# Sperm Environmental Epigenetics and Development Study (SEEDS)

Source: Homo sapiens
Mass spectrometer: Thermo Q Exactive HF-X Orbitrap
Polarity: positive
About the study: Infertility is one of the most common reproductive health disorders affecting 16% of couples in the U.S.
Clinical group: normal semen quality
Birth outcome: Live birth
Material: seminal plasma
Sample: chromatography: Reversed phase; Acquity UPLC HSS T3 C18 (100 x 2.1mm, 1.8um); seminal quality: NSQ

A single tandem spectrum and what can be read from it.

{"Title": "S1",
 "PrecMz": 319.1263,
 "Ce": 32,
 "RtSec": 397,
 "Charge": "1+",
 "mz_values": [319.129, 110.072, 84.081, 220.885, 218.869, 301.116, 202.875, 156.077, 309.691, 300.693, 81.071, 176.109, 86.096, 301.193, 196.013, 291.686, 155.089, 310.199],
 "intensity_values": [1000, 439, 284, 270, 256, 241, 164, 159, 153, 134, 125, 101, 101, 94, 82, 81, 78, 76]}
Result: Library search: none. No formula scored well. Precursor loses H2O to 301.116. By mass alone: 156.077 C6H10N3O2+, 110.072 C5H8N3+, 86.096 C5H12N+, 84.081 C5H10N+. Possible markers: 110.072 (histidine immonium), 86.096 (leucine or isoleucine immonium), 84.081 (lysine or pipecolate immonium).
